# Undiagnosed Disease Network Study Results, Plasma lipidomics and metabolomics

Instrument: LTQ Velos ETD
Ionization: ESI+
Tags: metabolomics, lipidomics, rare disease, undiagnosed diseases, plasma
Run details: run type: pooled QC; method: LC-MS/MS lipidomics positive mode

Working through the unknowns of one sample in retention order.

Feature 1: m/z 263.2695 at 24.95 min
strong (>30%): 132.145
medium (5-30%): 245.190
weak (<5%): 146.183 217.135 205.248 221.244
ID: Tentative composition C14H35N2O2+. A better scan would help confirm this. Much of the strong signal is not assigned to this ion.

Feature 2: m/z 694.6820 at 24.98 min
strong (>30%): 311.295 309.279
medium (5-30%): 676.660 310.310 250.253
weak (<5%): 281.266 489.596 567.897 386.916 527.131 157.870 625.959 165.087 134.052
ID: Tentative formulas, best first: C43H88N3O3+ 0.41.

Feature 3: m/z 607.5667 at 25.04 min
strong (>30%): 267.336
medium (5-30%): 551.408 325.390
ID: Tentative composition C39H75O4+. A better scan would help confirm this.

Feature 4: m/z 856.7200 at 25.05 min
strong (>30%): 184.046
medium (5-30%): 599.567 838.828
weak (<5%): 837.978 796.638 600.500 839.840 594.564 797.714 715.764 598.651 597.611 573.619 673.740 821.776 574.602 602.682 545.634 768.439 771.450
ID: Tentative composition C50H99NO7P+. A better scan would help confirm this.

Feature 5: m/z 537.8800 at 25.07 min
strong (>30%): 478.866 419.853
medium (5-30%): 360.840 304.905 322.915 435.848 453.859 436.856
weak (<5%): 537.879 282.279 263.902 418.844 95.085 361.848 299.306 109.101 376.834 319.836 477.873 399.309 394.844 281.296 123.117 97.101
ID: Reads as inorganic or metal-containing ion.

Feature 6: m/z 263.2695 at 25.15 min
strong (>30%): 132.138 [C7H18NO+]
weak (<5%): 104.992 146.154 245.227 245.154
ID: Tentative composition C14H35N2O2+.

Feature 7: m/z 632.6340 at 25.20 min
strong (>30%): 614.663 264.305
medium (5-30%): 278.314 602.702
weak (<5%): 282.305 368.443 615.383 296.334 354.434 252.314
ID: Ion formula C42H82NO2+; adduct and structure open. A better scan would help confirm this. Much of the strong signal is not assigned to this ion.

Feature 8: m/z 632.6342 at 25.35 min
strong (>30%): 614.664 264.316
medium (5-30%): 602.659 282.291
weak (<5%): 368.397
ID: Ion formula C42H82NO2+; adduct and structure open. A better scan would help confirm this. Much of the strong signal is not assigned to this ion.

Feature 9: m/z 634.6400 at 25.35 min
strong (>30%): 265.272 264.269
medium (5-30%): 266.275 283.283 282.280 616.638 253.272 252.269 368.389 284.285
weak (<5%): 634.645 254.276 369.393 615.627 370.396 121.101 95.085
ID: Tentative composition C42H82NO2+. What was isolated is the M+2 isotope of that ion.

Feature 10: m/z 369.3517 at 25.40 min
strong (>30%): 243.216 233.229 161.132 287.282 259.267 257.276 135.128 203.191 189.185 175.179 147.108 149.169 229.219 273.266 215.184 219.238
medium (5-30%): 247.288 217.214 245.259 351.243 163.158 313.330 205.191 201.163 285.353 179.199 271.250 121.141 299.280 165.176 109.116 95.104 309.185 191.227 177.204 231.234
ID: Tentative composition C27H45+. A better scan would help confirm this. Much of the strong signal is not assigned to this ion.

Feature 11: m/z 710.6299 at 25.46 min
strong (>30%): 411.373 437.382 577.574 [C42H73+] 465.414
medium (5-30%): 693.667 523.497 439.403 549.519 493.437 521.492 [C34H65O3+] 692.777 467.456 495.480 [C32H63O3+] 710.630 [C43H84NO6+ (precursor)] 343.252
weak (<5%): 409.382 325.326 412.237 430.425
ID: Ion formula C43H84NO6+; adduct and structure open. Class: Glycerolipids. A better scan would help confirm this.

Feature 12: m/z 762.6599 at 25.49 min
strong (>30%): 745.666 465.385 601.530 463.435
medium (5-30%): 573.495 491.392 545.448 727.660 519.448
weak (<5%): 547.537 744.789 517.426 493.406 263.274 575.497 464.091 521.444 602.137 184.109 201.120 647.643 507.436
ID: Tentative composition C47H88NO6+.

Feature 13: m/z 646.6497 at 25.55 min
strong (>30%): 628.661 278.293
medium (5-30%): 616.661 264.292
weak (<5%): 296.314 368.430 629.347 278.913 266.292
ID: Tentative composition C43H84NO2+. A better scan would help confirm this. Much of the strong signal is not assigned to this ion.

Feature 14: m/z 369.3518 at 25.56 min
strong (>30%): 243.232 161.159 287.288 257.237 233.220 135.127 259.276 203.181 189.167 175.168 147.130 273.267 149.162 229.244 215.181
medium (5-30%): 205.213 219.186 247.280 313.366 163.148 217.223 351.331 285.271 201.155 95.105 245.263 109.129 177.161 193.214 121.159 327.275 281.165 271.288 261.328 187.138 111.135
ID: Ion formula C27H45+; adduct and structure open. A better scan would help confirm this. Much of the strong signal is not assigned to this ion.

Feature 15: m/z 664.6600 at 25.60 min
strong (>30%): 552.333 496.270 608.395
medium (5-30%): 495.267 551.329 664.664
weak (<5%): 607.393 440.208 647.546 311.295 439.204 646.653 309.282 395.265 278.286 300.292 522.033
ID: Tentative composition C43H86NO3+. Much of the strong signal is not assigned to this ion.

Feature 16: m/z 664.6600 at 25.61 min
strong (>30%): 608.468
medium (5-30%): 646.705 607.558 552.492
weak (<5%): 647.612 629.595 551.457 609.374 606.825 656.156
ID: Tentative composition C43H86NO3+. A better scan would help confirm this. Much of the strong signal is not assigned to this ion.
